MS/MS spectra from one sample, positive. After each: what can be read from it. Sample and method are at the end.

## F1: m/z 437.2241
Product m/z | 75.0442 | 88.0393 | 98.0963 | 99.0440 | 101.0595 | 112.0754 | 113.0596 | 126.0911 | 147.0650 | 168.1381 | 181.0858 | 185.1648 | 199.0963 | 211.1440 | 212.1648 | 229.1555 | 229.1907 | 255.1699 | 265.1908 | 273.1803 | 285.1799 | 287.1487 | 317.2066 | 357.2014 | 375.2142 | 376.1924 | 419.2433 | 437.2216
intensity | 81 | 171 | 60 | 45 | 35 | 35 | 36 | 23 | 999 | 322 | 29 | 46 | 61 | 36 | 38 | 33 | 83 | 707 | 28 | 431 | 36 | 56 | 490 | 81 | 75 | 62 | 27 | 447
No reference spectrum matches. No formula scored well. Low-mass fragments fit 168.1381 C10H18NO+, 98.0963 C6H12N+, 88.0393 C3H6NO2+, 75.0442 C3H7O2+. Retention 2.8 min.

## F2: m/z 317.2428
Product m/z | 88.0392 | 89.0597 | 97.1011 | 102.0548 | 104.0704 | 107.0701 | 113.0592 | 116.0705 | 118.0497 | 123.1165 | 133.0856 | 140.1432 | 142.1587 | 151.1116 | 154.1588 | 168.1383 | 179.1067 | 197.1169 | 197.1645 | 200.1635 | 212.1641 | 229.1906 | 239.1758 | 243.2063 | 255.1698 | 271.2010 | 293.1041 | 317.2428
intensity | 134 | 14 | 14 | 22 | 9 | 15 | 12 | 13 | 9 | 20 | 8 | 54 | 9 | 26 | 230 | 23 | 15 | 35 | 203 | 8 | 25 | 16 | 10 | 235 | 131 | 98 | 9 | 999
Ion C16H33N2O4+, likely [M+H]+ of C16H32N2O4; structure open. Retention 2.7 min.

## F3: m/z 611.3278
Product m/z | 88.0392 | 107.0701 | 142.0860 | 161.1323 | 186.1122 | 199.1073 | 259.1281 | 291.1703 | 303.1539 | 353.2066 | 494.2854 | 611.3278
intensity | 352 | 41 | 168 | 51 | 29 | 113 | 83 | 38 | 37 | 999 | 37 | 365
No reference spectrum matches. Tentative formulas, best first: C32H48N2NaO8+, score 0.11. Low-mass fragments fit 161.1323 C12H17+, 142.0860 C7H12NO2+, 88.0392 C3H6NO2+. Retention 2.6 min.

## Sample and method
Source: Homo sapiens
Acquired on: Q Exactive
Study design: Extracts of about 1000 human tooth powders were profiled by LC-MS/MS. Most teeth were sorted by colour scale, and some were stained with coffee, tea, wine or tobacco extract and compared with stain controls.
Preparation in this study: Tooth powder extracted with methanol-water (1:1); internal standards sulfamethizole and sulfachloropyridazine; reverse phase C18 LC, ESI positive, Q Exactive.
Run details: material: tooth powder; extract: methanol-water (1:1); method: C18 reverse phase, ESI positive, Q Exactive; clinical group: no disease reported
Data set: phase2 1000 teeth
